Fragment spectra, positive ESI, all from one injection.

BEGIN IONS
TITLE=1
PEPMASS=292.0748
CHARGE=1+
65.0378 8 C5H5+
93.0368 10 C3H9OS+ (C10H5N3O2 lost)
93.0549 5 C3H9O3+ (C10H5N3S lost)
94.0527 40 C5H6N2+•
95.0606 37 C5H7N2+ (C8H7NO3S lost)
108.0442 46 C6H6NO+ (C7H8N2O2S lost)
134.0596 100 C8H8NO+ (C5H6N2O2S lost)
150.0536 17
156.0115 13 C6H6NO2S+ (C7H8N2O lost)
157.0066 12 C5H5N2O2S+ (C8H9NO lost)
184.0871 12 C11H10N3+ (C2H4O3S lost)
198.0213 88 C8H8NO3S+ (C5H6N2 lost)
226.0965 82 C13H12N3O+ (H2O2S lost)
292.0743 63 C13H14N3O3S+ precursor
END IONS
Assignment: Likely CC(=O)Nc1ccc(S(=O)(=O)Nc2ccccn2)cc1 (C13H13N3O3S, [M+H]+). Class: Benzene and substituted derivatives. (p = 0.82). tR 12.1 min.
Ranked candidates for C13H13N3O3S [M+H]+: CC(=O)Nc1ccc(S(=O)(=O)Nc2ccccn2)cc1 0.82; something else 0.18

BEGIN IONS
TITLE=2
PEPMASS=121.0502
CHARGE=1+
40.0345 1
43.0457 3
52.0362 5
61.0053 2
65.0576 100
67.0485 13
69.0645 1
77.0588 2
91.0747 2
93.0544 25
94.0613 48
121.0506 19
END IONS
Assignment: Precursor loses CO to 93.0544. Fragments with one fitting formula: 93.0544 C3H9O3+. No confident formula. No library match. tR 11.5 min.

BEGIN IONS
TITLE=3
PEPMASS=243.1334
56.0493 5 C3H6N+ (C8H13NO4 lost)
57.0684 5
69.0695 23 C5H9+ (C6H10N2O4 lost)
83.0598 5 C4H7N2+ (C7H12O4 lost)
84.0446 27 C4H6NO+ (C7H13NO3 lost)
84.0810 9 C5H10N+ (C6H9NO4 lost)
84.9586 5
101.0701 12 C4H9N2O+ (C7H10O3 lost)
114.0909 13 C6H12NO+ (C5H7NO3 lost)
114.9592 6
129.0645 10
130.0496 100 C5H8NO3+ (C6H11NO lost)
147.0750 17
169.8569 6
END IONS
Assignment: C11H19N2O4+; most likely C11H18N2O4 as [M+H]+. No structure assigned. Class: Carboxylic acids and derivatives. (p = 0.70). tR 11.2 min.

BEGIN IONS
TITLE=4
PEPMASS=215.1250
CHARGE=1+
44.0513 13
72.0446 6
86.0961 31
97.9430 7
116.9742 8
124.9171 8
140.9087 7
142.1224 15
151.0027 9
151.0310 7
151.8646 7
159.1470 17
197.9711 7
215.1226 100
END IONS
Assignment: Fragments with one fitting formula: 142.1224 C8H16NO+, 86.0961 C5H12N+. Commonly read as 86.0961 (leucine or isoleucine immonium), though other structures fit. No confident formula. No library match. tR 13.0 min.

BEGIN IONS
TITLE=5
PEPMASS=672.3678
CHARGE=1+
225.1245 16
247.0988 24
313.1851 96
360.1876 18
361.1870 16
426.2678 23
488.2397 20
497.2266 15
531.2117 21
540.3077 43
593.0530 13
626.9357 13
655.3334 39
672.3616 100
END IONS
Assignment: No confident formula. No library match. tR 13.6 min.

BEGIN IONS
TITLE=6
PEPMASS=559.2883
84.0454 3
132.0799 3 C9H10N+
227.1016 11 C10H15N2O4+
228.1073 4
288.1675 7
298.1148 4 C11H16N5O5+
316.1667 3
333.1902 29
413.1803 9 C21H25N4O5+ (C6H14N2O2 lost)
444.2183 4
462.2357 4
463.2340 3 C26H31N4O4+ (CH8N2O3 lost)
543.4122 3
559.2855 100 C27H39N6O7+ precursor
END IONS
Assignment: Ion formula probably C27H39N6O7+. (p = 0.61). tR 13.2 min.

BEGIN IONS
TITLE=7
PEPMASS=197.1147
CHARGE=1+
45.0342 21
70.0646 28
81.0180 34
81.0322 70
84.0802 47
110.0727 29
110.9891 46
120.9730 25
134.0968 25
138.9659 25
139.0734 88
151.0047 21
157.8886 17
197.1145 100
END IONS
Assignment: Ion formula probably C7H13N6O+. This spectrum alone may not be enough to confirm it. tR 12.3 min.

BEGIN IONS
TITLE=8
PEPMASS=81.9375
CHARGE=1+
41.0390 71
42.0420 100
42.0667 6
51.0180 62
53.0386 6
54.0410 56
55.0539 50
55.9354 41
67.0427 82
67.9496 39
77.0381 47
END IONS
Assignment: No confident formula. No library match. tR 13.3 min.

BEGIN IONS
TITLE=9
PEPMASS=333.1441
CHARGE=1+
114.0930 9
130.0650 44 C9H8N+
142.0849 31
146.0586 24
156.1018 11 C8H14NO2+ (C9H7NO3 lost)
157.0750 100 C10H9N2+ (C7H12O5 lost)
158.0594 32 C10H8NO+ (C7H13NO4 lost)
160.0750 64 C10H10NO+ (C7H11NO4 lost)
175.0854 51 C10H11N2O+ (C7H10O4 lost)
188.0903 30
241.1319 20 C15H17N2O+ (C2H4O4 lost)
243.1483 13 C15H19N2O+ (C2H2O4 lost)
287.1378 72 C16H19N2O3+ (CH2O2 lost)
333.1438 31 C17H21N2O5+ precursor
END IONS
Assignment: C17H21N2O5+; most likely C17H20N2O5 as [M+H]+. No structure assigned. (p = 0.77). tR 12.9 min.
Ranked candidates for C17H20N2O5 [M+H]+: CC(C)CC1(C(=O)O)NC(C(=O)O)CC12C(=O)Nc1ccccc12 (in silico) 0.12; something else 0.88

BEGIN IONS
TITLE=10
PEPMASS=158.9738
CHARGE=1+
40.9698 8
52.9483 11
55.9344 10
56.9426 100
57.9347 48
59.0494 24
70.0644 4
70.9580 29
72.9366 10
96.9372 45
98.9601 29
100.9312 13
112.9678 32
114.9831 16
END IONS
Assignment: Likely inorganic or metal-containing ion. (p = 0.80). tR 12.4 min.

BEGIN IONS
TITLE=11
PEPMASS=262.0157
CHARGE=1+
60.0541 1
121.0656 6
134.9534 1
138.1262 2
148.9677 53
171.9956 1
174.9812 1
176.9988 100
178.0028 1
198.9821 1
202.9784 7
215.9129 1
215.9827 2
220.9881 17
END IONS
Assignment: Reads as iron adduct ion (FeC11H12NO3+). (p = 0.51). tR 13.1 min.

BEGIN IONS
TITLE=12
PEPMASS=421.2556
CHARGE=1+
86.0958 81 C5H12N+
110.0715 100 C5H8N3+
136.0620 10 C5H6N5+
137.0649 13
138.0626 11
159.0758 9 C6H11N2O3+
175.1158 13
178.1335 14 C10H16N3+
223.1560 29 C13H21NO2+•
251.1494 77 C12H19N4O2+ (C8H14N2O2 lost)
290.1579 44
308.1704 61 C14H22N5O3+ (C6H11NO lost)
393.2605 26 C19H33N6O3+ (CO lost)
421.2520 25 C20H33N6O4+ precursor
END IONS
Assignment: Ion formula probably C20H33N6O4+. (p = 0.80). tR 13.2 min.

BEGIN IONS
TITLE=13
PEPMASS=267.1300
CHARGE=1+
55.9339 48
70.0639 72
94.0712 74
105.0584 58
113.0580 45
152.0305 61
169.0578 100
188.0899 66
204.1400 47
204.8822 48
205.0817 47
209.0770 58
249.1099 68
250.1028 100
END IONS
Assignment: Precursor loses NH3 to 250.1028. No confident formula. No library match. tR 13.2 min.

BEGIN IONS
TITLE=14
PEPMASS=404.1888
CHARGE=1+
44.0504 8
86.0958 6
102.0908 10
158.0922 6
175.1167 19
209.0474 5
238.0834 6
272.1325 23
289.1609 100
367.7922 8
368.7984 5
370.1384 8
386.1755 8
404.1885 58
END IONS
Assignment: Fragments with one fitting formula: 158.0922 C6H12N3O2+, 86.0958 C5H12N+. Tentative formulas, best first: C14H26N7O7+ (score 0.20, explains 71%). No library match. tR 11.9 min.

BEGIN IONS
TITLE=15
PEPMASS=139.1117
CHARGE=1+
41.0389 22 C3H5+ (C6H10O lost)
43.0181 16 C2H3O+ (C7H12 lost)
43.0546 19 C3H7+ (C6H8O lost)
55.0543 10 C4H7+ (C5H8O lost)
57.0698 8 C4H9+ (C5H6O lost)
69.0335 100 C4H5O+ (C5H10 lost)
69.0695 6 C5H9+ (C4H6O lost)
79.0539 10 C6H7+ (C3H8O lost)
83.0495 13 C5H7O+ (C4H8 lost)
91.0546 6 C7H7+ (C2H8O lost)
93.0695 10 C7H9+ (C2H6O lost)
97.0641 12 C6H9O+ (C3H6 lost)
121.1006 6 C9H13+ (H2O lost)
139.1113 11 C9H15O+ precursor
END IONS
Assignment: Likely Isophorone, CC1=CC(=O)CC(C)(C)C1 (C9H14O, [M+H]+). Class: Organooxygen compounds. (p = 0.74). tR 12.3 min.
Ranked candidates for C9H14O [M+H]+: Isophorone, CC1=CC(=O)CC(C)(C)C1 0.74; 3,4,5-trimethylcyclohex-2-en-1-one, CC1=CC(=O)CC(C)C1C 0.10; 4-ethyl-3,4-dimethylcyclopent-2-en-1-one, CCC1(C)CC(=O)C=C1C 0.04; 3,5,6-trimethylcyclohex-2-en-1-one, CC1=CC(=O)C(C)C(C)C1 0.03; something else 0.09

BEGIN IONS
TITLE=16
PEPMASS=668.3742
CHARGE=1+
110.0712 2 C5H8N3+
251.1493 1
278.1233 2
296.1340 7
381.2233 1
409.2175 7
410.2206 1
466.2397 4 C20H32N7O6+
510.3008 3
551.3281 1 C25H43N8O6+ (C4H7NO3 lost)
579.3232 10 C26H43N8O7+ (C3H7NO2 lost)
580.3267 1
650.3591 2 C29H48N9O8+ (H2O lost)
668.3724 100 C29H50N9O9+ precursor
END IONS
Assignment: C29H50N9O9+; most likely C29H49N9O9 as [M+H]+. No structure assigned. (p = 0.87). tR 13.7 min.

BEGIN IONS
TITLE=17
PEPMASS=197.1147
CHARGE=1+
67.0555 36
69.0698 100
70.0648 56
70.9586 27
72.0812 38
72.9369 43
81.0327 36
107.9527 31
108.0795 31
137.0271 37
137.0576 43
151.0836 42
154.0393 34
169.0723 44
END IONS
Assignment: Fragments with one fitting formula: 72.0812 C4H10N+, 69.0698 C5H9+. No confident formula. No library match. tR 13.0 min.

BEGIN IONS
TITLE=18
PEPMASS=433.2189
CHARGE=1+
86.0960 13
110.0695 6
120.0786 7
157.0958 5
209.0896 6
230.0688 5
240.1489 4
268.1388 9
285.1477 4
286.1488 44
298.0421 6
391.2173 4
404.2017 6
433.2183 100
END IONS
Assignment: Fragments with one fitting formula: 86.0960 C5H12N+. Commonly read as 86.0960 (leucine or isoleucine immonium), though other structures fit. No confident formula. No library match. tR 12.0 min.

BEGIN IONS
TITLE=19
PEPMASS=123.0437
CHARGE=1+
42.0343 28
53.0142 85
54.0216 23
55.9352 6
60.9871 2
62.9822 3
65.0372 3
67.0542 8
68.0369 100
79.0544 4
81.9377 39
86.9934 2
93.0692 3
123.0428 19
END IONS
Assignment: Fragments with one fitting formula: 67.0542 C5H7+, 42.0343 C2H4N+. No confident formula. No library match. tR 11.7 min.

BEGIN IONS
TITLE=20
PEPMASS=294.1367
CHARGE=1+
55.0544 43 C4H7+
79.0546 6 C6H7+
83.0854 100 C6H11+
84.0904 5
85.0282 34 C4H5O2+
101.0962 93 C6H13O+ (C6H11NO4S lost)
105.0006 19 C3H5O2S+ (C9H19NO3 lost)
105.0692 7 C8H9+ (C4H15NO5S lost)
113.0058 5 C5H5OS+ (C7H19NO4 lost)
130.0321 13 C5H8NOS+ (C7H16O4 lost)
132.0785 6
148.0432 8 C5H10NO2S+ (C7H14O3 lost)
176.0374 5 C6H10NO3S+ (C6H14O2 lost)
177.0182 6
END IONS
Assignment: C12H24NO5S+; most likely C12H23NO5S as [M+H]+. No structure assigned. Class: Carboxylic acids and derivatives. (p = 0.75). tR 13.7 min.
Ranked candidates for C12H23NO5S [M+H]+: NC(CSCCC(=O)OCCCCCCO)C(=O)O (in silico) 0.18; something else 0.82

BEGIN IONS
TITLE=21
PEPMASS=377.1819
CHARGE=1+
58.0655 100 C3H8N+
110.0600 56 C6H8NO+
120.0805 31 C8H10N+
127.0862 58 C6H11N2O+
138.0543 33 C7H8NO2+
167.0803 36 C8H11N2O2+
184.1066 49
195.0747 27
212.1018 49 C9H14N3O3+ (C9H11NO2 lost)
213.0862 33 C9H13N2O4+ (C9H12N2O lost)
257.0901 55
263.1379 61 C14H19N2O3+ (C4H6N2O2 lost)
314.1478 53 C17H20N3O3+ (CH5NO2 lost)
360.1542 48 C18H22N3O5+ (NH3 lost)
END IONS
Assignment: C18H25N4O5+; most likely C18H24N4O5 as [M+H]+. No structure assigned. (p = 0.86). tR 11.8 min.

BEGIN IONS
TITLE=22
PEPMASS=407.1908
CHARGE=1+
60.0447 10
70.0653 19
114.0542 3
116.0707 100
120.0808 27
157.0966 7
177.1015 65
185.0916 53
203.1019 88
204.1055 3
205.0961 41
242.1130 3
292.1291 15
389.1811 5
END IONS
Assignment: Fragments with one fitting formula: 120.0808 C8H10N+, 116.0707 C5H10NO2+, 70.0653 C4H8N+, 60.0447 C2H6NO+. Commonly read as 120.0808 (phenylalanine immonium), 70.0653 (proline immonium), though other structures fit. Tentative formulas, best first: C19H27N4O6+ (score 0.09, explains 98%). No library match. tR 12.6 min.

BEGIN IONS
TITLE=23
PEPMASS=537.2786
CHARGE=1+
129.1023 9 C6H13N2O+
197.1000 12
225.0983 62 C9H13N4O3+
226.0977 11 C13H12N3O+
296.1344 100 C12H18N5O4+
324.1302 9 C13H18N5O5+
409.2197 45
410.2202 16
424.1952 13
426.2415 24
472.4517 9
478.2344 9
509.2859 16
537.2775 92 C23H37N8O7+ precursor
END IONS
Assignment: C23H37N8O7+; most likely C23H36N8O7 as [M+H]+. No structure assigned. (p = 0.81). tR 12.2 min.

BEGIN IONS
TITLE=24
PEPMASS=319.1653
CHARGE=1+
60.0813 21 C3H10N+
85.0285 100 C4H5O2+
86.0308 1
130.0651 85 C9H8N+ (C8H15NO4 lost)
131.0690 3
144.1013 6 C7H14NO2+ (C10H9NO2 lost)
158.0603 1
176.0699 38 C10H10NO2+ (C7H13NO2 lost)
260.0908 15 C14H14NO4+ (C3H9N lost)
319.1638 46 C17H23N2O4+ precursor
END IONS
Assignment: C17H23N2O4+; most likely C17H22N2O4 as [M+H]+. No structure assigned. (p = 0.89). tR 12.4 min.
Ranked candidates for C17H22N2O4 [M+H]+: C[N+](C)(C)CC(CC(=O)[O-])OC(=O)Cc1c[nH]c2ccccc12 0.37; something else 0.63

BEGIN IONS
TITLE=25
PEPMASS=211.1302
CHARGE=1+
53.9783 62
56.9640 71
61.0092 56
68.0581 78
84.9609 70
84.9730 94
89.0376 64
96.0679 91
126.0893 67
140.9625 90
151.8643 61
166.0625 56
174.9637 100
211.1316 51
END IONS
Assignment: No confident formula. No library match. tR 13.3 min.

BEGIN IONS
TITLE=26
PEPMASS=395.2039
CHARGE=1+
86.0965 4 C5H12N+
110.0711 31 C5H8N3+
138.0659 9 C6H8N3O+
166.0607 8 C7H8N3O2+
179.0918 4
195.0870 5 C8H11N4O2+
197.1030 15 C8H13N4O2+ (C9H14N2O3 lost)
208.0707 14 C9H10N3O3+ (C8H17N3O2 lost)
225.0975 100 C9H13N4O3+ (C8H14N2O2 lost)
226.1006 6
320.1698 4 C15H22N5O3+ (C2H5NO2 lost)
336.1656 36 C15H22N5O4+ (C2H5NO lost)
338.1807 22 C15H24N5O4+ (C2H3NO lost)
395.2021 5 C17H27N6O5+ precursor
END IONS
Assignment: C17H27N6O5+; most likely C17H26N6O5 as [M+H]+. No structure assigned. (p = 0.75). tR 13.4 min.

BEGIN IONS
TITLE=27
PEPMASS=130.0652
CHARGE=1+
42.0340 1 C2H4N+ (C7H4 lost)
44.9922 1
51.0234 2 C4H3+ (C5H5N lost)
55.9352 3
56.9427 21
65.9412 1
71.9305 2
72.9375 2
77.0389 19 C6H5+ (C3H3N lost)
100.9567 1
102.0461 2 C8H6+•
103.0545 19 C8H7+ (HCN lost)
128.0498 5
130.0652 100 C9H8N+ precursor
END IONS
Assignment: Composition C9H8N+; not identified further. Possibly formed in the source. (p = 1.00). tR 13.8 min.

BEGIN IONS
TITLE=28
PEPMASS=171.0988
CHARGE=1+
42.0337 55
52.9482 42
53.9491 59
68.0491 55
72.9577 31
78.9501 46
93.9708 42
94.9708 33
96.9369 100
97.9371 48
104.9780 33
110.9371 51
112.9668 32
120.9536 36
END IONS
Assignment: No confident formula. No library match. tR 11.8 min.

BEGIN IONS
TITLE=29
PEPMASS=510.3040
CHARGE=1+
86.0960 8 C5H12N+
110.0708 23 C5H8N3+
178.1332 3 C10H16N3+
203.1380 4 C9H19N2O3+
223.1541 35
251.1489 70
252.1528 5
290.1602 6
308.1695 10
373.2416 5
393.2599 6 C19H33N6O3+ (C4H7NO3 lost)
421.2537 17 C20H33N6O4+ (C3H7NO2 lost)
492.2915 6 C23H38N7O5+ (H2O lost)
510.3025 100 C23H40N7O6+ precursor
END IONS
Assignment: Tentatively CC(C)CC(NC(=O)CNC(=O)C(CC(C)C)NC(=O)C(N)Cc1cnc[nH]1)C(=O)NC(C)C(=O)O or a related isomer (C23H39N7O6, [M+H]+). Class: Polypeptides. (p = 0.52). tR 13.1 min.
Ranked candidates for C23H39N7O6 [M+H]+: CC(C)CC(NC(=O)CNC(=O)C(CC(C)C)NC(=O)C(N)Cc1cnc[nH]1)C(=O)NC(C)C(=O)O 0.32; CCC(C)C(NC(=O)C(N)Cc1cnc[nH]1)C(=O)NCC(=O)NC(CC(C)C)C(=O)NC(C)C(=O)O (in silico) 0.03; something else 0.65

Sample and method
Organism: Homo sapiens
Mass spectrometer: 6545 Q-TOF LC/MS
Dataset: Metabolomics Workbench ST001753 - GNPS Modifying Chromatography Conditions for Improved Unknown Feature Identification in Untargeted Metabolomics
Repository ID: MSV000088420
